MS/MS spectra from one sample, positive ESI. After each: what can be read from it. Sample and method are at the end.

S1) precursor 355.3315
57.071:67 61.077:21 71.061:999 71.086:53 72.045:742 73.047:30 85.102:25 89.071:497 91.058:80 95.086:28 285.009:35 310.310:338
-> C21H43N2O2+; most likely C21H42N2O2 as [M+H]+. No structure assigned. Confidence 0.79. Retention time: 6.2 min.
Peaks:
- 310.310 C20H40NO+ (CH3NO lost)
- 89.071 C3H9N2O+
- 72.045 C3H6NO+
- 71.086 C5H11+
- 71.061 C3H7N2+
- 57.071 C4H9+

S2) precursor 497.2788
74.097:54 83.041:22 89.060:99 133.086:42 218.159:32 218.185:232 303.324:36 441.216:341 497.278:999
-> Composition C28H43NaO4P+; not identified further. Another ion of the same compound would help confirm this. Retention time: 6.3 min.

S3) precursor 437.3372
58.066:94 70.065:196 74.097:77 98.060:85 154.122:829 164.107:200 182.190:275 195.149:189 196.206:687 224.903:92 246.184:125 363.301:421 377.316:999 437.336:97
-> Tentative composition C25H45N2O4+. Confidence 0.65. Retention time: 6.2 min.
Peaks:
- 437.336 precursor
- 377.316 C23H41N2O2+ (C2H4O2 lost)
- 363.301 C22H39N2O2+ (C3H6O2 lost)
- 196.206 C13H26N+
- 195.149 C11H19N2O+
- 182.190 C12H24N+
- 164.107 C10H14NO+
- 154.122 C9H16NO+
- 98.060 C5H8NO+
- 74.097 C4H12N+
- 70.065 C4H8N+
- 58.066 C3H8N+

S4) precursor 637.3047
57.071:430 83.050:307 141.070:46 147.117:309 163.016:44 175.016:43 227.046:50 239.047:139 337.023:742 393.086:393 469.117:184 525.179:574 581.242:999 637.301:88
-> Tentative composition C33H51O8P2+. Confidence 0.66. Retention time: 6.2 min.
Candidates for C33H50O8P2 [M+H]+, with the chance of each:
- CC(C)(C)c1ccc(OP2(=O)OCC3(CO2)COP(=O)(Oc2ccc(C(C)(C)C)cc2C(C)(C)C)OC3)c(C(C)(C)C)c1 (49%)
- not listed (51%)
Peaks:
- 637.301 precursor
- 581.242 C29H43O8P2+ (C4H8 lost)
- 525.179 C25H35O8P2+
- 469.117 C21H27O8P2+
- 393.086 C15H23O8P2+
- 337.023 C11H15O8P2+
- 239.047 C11H12O4P+
- 175.016 C6H8O4P+
- 163.016 C5H8O4P+
- 147.117 C11H15+
- 141.070 C11H9+
- 83.050 C5H7O+
- 57.071 C4H9+

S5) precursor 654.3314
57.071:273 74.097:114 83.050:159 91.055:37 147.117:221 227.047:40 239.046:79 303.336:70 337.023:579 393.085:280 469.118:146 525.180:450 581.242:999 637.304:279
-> [M+NH4]+ of C33H50O8P2; best candidate, uncertain: CC(C)(C)c1ccc(OP2(=O)OCC3(CO2)COP(=O)(Oc2ccc(C(C)(C)C)cc2C(C)(C)C)OC3)c(C(C)(C)C)c1. Confidence 0.64. Retention time: 6.2 min.
Candidates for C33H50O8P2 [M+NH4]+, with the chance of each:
- CC(C)(C)c1ccc(OP2(=O)OCC3(CO2)COP(=O)(Oc2ccc(C(C)(C)C)cc2C(C)(C)C)OC3)c(C(C)(C)C)c1 (64%)
- not listed (36%)
Peaks:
- 637.304 C33H51O8P2+ (NH3 lost)
- 581.242 C29H43O8P2+ (C4H11N lost)
- 525.180 C25H35O8P2+
- 469.118 C21H27O8P2+
- 393.085 C15H23O8P2+
- 337.023 C11H15O8P2+
- 239.046 C11H12O4P+
- 147.117 C11H15+
- 83.050 C5H7O+
- 57.071 C4H9+

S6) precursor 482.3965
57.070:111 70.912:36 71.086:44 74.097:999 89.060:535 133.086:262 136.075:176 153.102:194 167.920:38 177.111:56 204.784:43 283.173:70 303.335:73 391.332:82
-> Small ions: 153.102 C8H13N2O+, 136.075 C8H10NO+, 133.086 C6H13O3+, 89.060 C4H9O2+. Commonly read as 136.075 (tyrosine immonium), 133.086 (polyethylene glycol unit), 89.060 (polyethylene glycol unit), though other structures fit. Retention time: 6.2 min.

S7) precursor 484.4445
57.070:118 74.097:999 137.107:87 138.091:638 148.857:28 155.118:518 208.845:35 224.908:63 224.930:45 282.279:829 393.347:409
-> Small ions: 155.118 C8H15N2O+, 138.091 C8H12NO+, 137.107 C8H13N2+. Retention time: 6.1 min.

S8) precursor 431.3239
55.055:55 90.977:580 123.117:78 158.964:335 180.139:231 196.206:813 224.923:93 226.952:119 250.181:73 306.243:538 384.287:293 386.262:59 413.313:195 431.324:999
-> Neutral losses: H2O to 413.313. Small ions: 123.117 C9H15+. Retention time: 6.2 min.

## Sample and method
Sample origin: Bacillus subtilis
Mass spectrometer: Q Exactive HF
Preparation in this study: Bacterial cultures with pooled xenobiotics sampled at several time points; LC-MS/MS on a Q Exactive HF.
Sample metadata: method: Q Exactive HF; time: time point 0
Title: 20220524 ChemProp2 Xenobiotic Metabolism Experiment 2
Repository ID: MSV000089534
